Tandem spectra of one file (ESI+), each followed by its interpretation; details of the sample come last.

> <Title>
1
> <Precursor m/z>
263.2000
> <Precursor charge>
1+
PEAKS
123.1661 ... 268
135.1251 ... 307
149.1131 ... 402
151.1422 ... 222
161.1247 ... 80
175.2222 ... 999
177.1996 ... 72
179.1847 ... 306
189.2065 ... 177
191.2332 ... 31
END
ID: The ion is C17H27O2+. This scan alone may not settle the call. Much of the strong signal is not assigned to this ion. It comes off at 1196 s.

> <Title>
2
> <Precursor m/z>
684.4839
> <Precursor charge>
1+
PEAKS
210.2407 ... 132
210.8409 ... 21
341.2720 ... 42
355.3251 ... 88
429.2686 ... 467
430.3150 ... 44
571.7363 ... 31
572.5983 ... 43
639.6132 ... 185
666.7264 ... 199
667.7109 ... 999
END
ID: Likely siloxane background ion. This scan alone may not settle the call. It comes off at 1198 s.

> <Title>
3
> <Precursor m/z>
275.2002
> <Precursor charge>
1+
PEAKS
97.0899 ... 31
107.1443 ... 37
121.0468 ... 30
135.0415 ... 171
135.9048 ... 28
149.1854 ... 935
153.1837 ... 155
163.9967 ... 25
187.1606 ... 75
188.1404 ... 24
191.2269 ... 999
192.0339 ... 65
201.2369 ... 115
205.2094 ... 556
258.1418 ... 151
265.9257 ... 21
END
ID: The ion is C18H27O2+. This scan alone may not settle the call. Much of the strong signal is not assigned to this ion. It comes off at 1201 s.

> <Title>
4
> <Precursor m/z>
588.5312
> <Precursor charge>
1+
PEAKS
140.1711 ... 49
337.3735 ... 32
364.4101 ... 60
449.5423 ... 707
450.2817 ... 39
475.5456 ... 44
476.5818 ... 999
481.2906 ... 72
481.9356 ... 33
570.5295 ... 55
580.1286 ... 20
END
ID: Likely inorganic or metal-containing ion. It comes off at 1180 s.

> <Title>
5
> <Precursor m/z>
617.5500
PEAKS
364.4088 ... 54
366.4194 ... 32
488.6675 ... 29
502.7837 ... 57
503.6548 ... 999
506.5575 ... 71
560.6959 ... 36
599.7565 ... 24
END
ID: Likely inorganic or metal-containing ion. It comes off at 1190 s.

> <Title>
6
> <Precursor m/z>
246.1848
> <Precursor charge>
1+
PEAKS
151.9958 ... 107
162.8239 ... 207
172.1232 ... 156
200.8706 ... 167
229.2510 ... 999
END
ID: Tentative composition C16H24NO+. Much of the strong signal is not assigned to this ion. It comes off at 1186 s.

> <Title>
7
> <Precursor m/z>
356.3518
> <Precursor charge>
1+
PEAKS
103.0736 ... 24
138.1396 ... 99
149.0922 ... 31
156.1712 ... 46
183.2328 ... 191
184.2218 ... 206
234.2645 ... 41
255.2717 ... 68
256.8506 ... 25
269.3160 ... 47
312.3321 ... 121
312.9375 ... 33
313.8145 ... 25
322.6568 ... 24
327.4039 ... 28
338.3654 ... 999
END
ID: Tentative composition C22H46NO2+. Much of the strong signal is not assigned to this ion. It comes off at 1170 s.

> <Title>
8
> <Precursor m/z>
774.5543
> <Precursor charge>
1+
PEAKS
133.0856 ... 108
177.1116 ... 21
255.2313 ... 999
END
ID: [M+NH4]+ of C38H76O14; a weak lead is CCCCCCCCCCCCCC(=O)OCCOCCOCCOCCOCCOCCOCCOCCOCCOCCOCCOCCO or something close to it. It comes off at 1178 s.
Candidates for C38H76O14 [M+NH4]+, with the chance of each: 0.51 CCCCCCCCCCCCCC(=O)OCCOCCOCCOCCOCCOCCOCCOCCOCCOCCOCCOCCO | 0.49 not listed

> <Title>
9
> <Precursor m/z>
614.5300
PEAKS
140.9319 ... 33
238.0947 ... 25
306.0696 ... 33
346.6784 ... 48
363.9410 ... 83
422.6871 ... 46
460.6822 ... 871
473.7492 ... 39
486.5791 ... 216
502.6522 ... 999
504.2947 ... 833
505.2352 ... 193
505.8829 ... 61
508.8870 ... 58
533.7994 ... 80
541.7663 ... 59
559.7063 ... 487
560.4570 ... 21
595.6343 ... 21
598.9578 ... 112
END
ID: Likely inorganic or metal-containing ion. It comes off at 1197 s.

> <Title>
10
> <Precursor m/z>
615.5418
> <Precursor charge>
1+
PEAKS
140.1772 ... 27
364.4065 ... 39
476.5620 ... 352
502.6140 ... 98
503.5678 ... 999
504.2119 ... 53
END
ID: Likely inorganic or metal-containing ion. This scan alone may not settle the call. It comes off at 1182 s.

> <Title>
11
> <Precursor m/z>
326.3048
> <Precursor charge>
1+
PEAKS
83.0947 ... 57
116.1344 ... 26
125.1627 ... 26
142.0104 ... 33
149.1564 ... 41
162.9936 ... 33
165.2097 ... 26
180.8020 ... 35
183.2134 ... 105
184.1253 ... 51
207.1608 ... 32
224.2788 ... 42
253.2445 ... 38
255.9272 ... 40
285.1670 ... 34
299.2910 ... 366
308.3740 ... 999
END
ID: The ion is C20H40NO2+. Much of the strong signal is not assigned to this ion. It comes off at 1204 s.

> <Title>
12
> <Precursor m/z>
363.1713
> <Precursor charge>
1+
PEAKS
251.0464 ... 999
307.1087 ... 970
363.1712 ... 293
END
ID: Precursor loses C4H8 to 307.1087. Ion C20H28O4P+, likely [M+H]+ of C20H27O4P; structure open. It comes off at 1185 s.
Candidates for C20H27O4P [M+H]+, with the chance of each: 0.28 bis(4-tert-butylphenyl) hydrogen phosphate, CC(C)(C)c1ccc(OP(=O)(O)Oc2ccc(C(C)(C)C)cc2)cc1 | 0.08 bis(2-tert-butylphenyl) hydrogen phosphate, CC(C)(C)c1ccccc1OP(=O)(O)Oc1ccccc1C(C)(C)C | 0.64 not listed

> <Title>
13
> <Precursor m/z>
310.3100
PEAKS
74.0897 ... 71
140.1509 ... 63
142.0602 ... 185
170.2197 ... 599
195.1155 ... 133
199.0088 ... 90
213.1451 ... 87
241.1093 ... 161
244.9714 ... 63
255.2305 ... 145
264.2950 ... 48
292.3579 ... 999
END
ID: Tentative composition C20H40NO+. This scan alone may not settle the call. Much of the strong signal is not assigned to this ion. It comes off at 1203 s.

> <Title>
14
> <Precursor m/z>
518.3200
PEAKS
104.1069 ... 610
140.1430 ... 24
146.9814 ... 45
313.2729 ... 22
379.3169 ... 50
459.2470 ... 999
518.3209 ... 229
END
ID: Precursor loses C3H9N to 459.2470. Likely the lipid LPC 16:0 (C24H50NO7P, [M+Na]+). It comes off at 1184 s.

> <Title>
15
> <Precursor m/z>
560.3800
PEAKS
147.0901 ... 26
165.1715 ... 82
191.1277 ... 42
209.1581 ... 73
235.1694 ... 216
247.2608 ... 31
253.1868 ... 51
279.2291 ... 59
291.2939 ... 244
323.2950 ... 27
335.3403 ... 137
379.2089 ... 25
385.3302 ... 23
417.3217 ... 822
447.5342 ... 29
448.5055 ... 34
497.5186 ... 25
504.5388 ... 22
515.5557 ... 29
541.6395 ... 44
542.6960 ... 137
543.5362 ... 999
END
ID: Tentative composition C29H54NO9+. This scan alone may not settle the call. It comes off at 1169 s.

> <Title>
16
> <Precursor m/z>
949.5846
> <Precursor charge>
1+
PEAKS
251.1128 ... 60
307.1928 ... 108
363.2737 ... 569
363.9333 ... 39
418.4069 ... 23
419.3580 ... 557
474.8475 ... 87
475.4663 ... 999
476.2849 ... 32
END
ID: Tentative composition C56H87O8P2+. This scan alone may not settle the call. It comes off at 1192 s.

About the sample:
Organism: Homo sapiens
MS platform: LTQ Orbitrap Velos
Study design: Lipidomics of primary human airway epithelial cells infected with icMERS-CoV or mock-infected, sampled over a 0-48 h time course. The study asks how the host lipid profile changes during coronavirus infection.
Material: primary human airway epithelial cells
Treatment: mock infection
Method: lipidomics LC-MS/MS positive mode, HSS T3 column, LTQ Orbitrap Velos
Time: 12 h
Dataset: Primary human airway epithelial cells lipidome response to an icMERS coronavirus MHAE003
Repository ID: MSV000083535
